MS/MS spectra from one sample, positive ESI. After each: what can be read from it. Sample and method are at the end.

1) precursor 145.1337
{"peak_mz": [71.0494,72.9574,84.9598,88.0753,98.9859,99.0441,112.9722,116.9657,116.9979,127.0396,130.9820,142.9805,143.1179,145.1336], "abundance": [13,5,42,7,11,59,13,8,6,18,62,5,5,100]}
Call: Tentative composition C7H17N2O+. Some main peaks are unassigned, so the spectrum may be mixed. The spectrum may be mixed. It comes off at 23 s. CE 32.

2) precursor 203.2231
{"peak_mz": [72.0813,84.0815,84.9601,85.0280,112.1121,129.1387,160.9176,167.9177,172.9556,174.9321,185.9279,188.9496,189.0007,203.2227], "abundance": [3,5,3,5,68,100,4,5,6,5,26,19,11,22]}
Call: Ion formula C10H27N4+; adduct and structure open. This scan alone may not settle the call. The spectrum may be mixed. It comes off at 23 s. CE 32.

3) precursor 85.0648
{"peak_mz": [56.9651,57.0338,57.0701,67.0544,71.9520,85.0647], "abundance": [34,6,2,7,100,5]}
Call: Tentative composition C5H9O+. This spectrum alone may not be enough to confirm it. The spectrum may be mixed. It comes off at 23 s. CE 32.

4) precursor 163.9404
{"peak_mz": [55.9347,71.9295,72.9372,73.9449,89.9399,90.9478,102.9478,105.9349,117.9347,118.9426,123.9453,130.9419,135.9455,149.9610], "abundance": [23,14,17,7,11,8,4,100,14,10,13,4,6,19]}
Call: Likely inorganic or metal-containing ion. The spectrum may be mixed. It comes off at 24 s. CE 32.

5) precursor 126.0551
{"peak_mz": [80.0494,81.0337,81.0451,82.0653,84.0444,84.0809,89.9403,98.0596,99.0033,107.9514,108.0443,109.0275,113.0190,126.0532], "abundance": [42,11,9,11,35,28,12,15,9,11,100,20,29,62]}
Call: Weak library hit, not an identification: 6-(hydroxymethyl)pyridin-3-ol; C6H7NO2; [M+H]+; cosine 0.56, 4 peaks. Mass differences fit H2O to 108.0443, C2H2O to 84.0444, CH2O2 to 80.0494. Small ions: 108.0443 C6H6NO+, 84.0444 C4H6NO+, 82.0653 C5H8N+, 81.0451 C4H5N2+, 81.0337 C5H5O+, 80.0494 C5H6N+. The spectrum may be mixed. It comes off at 24 s. CE 32.

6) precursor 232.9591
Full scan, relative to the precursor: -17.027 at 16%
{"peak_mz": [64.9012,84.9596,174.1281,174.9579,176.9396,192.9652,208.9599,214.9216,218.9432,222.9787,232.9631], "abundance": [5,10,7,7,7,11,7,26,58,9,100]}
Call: Likely inorganic or metal-containing ion. It comes off at 24 s. CE 32.

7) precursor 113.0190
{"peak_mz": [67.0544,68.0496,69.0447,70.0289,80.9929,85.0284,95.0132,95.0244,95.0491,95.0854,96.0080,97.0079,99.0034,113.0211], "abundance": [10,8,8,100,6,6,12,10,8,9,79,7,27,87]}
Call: No confident match or formula. The spectrum may be mixed. It comes off at 24 s. CE 32.

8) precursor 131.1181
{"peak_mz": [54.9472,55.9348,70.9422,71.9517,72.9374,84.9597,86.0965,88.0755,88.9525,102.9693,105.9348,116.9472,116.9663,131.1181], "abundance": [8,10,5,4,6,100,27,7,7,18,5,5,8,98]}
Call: Likely inorganic or metal-containing ion. The spectrum may be mixed. It comes off at 24 s. CE 32.

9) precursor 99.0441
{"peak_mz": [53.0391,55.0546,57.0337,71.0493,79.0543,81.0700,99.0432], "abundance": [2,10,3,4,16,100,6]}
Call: C5H7O2+; most likely C5H6O2 as [M+H]+. No structure assigned. Some main peaks are unassigned, so the spectrum may be mixed. The spectrum may be mixed. It comes off at 24 s. CE 32.

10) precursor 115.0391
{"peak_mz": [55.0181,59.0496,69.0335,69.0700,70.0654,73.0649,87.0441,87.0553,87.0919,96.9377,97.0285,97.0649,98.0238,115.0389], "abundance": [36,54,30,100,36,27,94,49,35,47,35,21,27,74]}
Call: Mass differences fit H2O to 97.0285, CO to 87.0441, C2H4O2 to 55.0181. Small ions: 97.0285 C5H5O2+, 87.0441 C4H7O2+, 69.0335 C4H5O+, 59.0496 C3H7O+, 55.0181 C3H3O+. The spectrum may be mixed. It comes off at 24 s. CE 32.

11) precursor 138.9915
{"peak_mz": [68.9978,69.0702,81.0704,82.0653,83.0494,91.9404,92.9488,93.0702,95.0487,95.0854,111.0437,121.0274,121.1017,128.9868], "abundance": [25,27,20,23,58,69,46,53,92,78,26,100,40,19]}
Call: Mass differences fit C2H6O to 92.9488. The spectrum may be mixed. It comes off at 24 s. CE 32.

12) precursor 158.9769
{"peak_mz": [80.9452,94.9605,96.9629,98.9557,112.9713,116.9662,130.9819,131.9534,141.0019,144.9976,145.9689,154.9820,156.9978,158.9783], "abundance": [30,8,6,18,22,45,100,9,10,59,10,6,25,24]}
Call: Likely inorganic or metal-containing ion. The spectrum may be mixed. It comes off at 24 s. CE 32.

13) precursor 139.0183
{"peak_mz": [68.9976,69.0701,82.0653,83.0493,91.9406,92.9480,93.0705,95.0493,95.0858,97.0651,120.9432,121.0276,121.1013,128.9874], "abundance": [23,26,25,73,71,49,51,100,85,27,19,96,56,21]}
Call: No annotation. The spectrum may be mixed. It comes off at 24 s. CE 32.

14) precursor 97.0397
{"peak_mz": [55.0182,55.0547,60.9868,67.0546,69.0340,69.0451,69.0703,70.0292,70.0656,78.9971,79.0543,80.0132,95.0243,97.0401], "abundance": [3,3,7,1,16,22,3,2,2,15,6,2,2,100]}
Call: C4H5N2O+; most likely C4H4N2O as [M+H]+. No structure assigned. The spectrum may be mixed. It comes off at 24 s. CE 32.

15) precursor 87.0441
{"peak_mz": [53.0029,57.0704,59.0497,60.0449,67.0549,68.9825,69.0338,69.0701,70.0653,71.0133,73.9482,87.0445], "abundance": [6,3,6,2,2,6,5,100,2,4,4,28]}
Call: Ion formula C4H7O2+; adduct and structure open. May be an in-source fragment. Some main peaks are unassigned, so the spectrum may be mixed. The spectrum may be mixed. It comes off at 24 s. CE 32.

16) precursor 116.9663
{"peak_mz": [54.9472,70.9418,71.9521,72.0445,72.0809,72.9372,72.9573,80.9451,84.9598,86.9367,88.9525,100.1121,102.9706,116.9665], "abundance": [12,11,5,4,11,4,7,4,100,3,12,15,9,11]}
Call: Likely inorganic or metal-containing ion. The spectrum may be mixed. It comes off at 24 s. CE 32.

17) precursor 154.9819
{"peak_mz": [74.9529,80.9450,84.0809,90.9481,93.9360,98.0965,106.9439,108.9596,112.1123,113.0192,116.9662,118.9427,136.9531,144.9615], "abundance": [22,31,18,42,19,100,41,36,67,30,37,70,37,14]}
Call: Likely inorganic or metal-containing ion. The spectrum may be mixed. It comes off at 25 s. CE 32.

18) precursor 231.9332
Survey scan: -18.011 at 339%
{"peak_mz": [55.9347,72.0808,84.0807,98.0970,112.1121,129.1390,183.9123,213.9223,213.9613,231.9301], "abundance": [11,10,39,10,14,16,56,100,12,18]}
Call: Likely inorganic or metal-containing ion. This scan alone may not settle the call. It comes off at 25 s. CE 32.

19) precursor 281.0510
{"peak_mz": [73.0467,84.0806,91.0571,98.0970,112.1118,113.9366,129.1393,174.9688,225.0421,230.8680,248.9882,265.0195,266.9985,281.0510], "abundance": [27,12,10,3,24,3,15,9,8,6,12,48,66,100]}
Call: Likely siloxane background ion. It comes off at 27 s. CE 32.

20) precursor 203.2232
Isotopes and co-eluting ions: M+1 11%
{"peak_mz": [58.0655,72.0810,84.0806,112.1122,129.1388,203.2232], "abundance": [3,2,7,76,100,22], "label": ["","","C5H10N+ (loss of C5H17N3)","","C7H17N2+ (loss of C3H10N2)","precursor"]}
Call: C10H27N4+; most likely C10H26N4 as [M+H]+. No structure assigned. It comes off at 30 s. CE 32.
Possible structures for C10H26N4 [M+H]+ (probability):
0.30 Spermine, NCCCNCCCCNCCCN
0.70 none of these

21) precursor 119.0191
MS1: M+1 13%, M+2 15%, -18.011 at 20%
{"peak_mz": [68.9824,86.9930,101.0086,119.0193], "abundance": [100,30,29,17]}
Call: Reads as magnesium adduct ion (MgC2H7O4+). It comes off at 33 s. CE 32.

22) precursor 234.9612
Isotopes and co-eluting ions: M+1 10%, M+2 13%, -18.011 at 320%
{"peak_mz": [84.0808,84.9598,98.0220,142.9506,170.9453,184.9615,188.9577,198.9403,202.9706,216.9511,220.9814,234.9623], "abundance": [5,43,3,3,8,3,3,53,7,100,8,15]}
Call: Likely inorganic or metal-containing ion. It comes off at 33 s. CE 32.

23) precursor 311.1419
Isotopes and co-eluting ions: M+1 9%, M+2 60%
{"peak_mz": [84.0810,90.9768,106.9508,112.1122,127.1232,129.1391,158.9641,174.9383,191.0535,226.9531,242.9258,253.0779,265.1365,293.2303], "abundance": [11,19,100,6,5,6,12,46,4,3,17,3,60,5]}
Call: Mass differences fit CH2O2 to 265.1365. Small ions: 129.1391 C7H17N2+, 127.1232 C7H15N2+, 112.1122 C7H14N+, 84.0810 C5H10N+. It comes off at 33 s. CE 32.

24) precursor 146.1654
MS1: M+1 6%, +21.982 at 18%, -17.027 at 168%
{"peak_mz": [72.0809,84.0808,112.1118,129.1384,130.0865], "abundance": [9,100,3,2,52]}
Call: Best structure, with high confidence: spermidine, NCCCCNCCCN (C7H19N3, [M+H]+). Some main peaks are unassigned, so the spectrum may be mixed. It comes off at 33 s. CE 32.

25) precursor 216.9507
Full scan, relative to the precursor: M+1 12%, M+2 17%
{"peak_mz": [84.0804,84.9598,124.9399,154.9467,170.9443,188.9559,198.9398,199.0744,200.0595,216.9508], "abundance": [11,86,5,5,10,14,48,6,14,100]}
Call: Likely inorganic or metal-containing ion. It comes off at 34 s. CE 32.

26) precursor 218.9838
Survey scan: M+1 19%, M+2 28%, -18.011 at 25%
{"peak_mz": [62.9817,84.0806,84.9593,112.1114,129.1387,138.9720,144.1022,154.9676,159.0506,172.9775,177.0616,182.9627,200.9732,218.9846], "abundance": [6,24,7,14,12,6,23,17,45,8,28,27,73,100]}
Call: Tentative composition C7H4N2NaO3S+. This spectrum alone may not be enough to confirm it. It comes off at 34 s. CE 32.

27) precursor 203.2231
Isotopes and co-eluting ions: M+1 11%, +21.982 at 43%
{"peak_mz": [58.0653,72.0809,84.0809,112.1121,129.1388,203.2232], "abundance": [3,2,9,72,100,22], "label": ["","","C5H10N+ (loss of C5H17N3)","","C7H17N2+ (loss of C3H10N2)","precursor"]}
Call: C10H27N4+; most likely C10H26N4 as [M+H]+. No structure assigned. It comes off at 34 s. CE 32.
Possible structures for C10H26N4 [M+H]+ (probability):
0.30 Spermine, NCCCNCCCCNCCCN
0.70 none of these

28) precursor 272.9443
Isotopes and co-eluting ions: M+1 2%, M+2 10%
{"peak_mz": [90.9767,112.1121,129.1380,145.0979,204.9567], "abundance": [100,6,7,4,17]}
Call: Likely inorganic or metal-containing ion. This scan alone may not settle the call. It comes off at 34 s. CE 32.

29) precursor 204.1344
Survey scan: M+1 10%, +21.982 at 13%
{"peak_mz": [84.0809,85.0848,90.9768,101.1078,112.1121,113.1156,129.1030,129.1384,130.0865,130.1421,186.1223,187.1078,204.1349], "abundance": [100,2,13,2,24,40,26,34,3,67,2,36,38], "label": ["C5H10N+ (loss of C3H8N2O3)","","","","C7H14N+ (loss of CH4N2O3)","","C6H13N2O+ (loss of C2H5NO2)","C7H17N2+ (loss of CHNO3)","","","","C8H15N2O3+ (loss of NH3)","precursor"]}
Call: [M+H]+ of C8H17N3O3; a weak lead is lysylglycine, NCCCCC(N)C(=O)NCC(=O)O or something close to it. It comes off at 34 s. CE 32.
Possible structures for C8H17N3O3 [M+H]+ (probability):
0.64 lysylglycine, NCCCCC(N)C(=O)NCC(=O)O
0.36 none of these

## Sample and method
Organism or sample type: Homo sapiens
Mass spectrometer: Thermo Q Exactive HF-X Orbitrap
Birth outcome: Not-live birth
Material: seminal plasma
Clinical group: normal semen quality
Run details: chromatography: Reversed phase; Acquity UPLC HSS T3 C18 (100 x 2.1mm, 1.8um); seminal quality: NSQ
Title: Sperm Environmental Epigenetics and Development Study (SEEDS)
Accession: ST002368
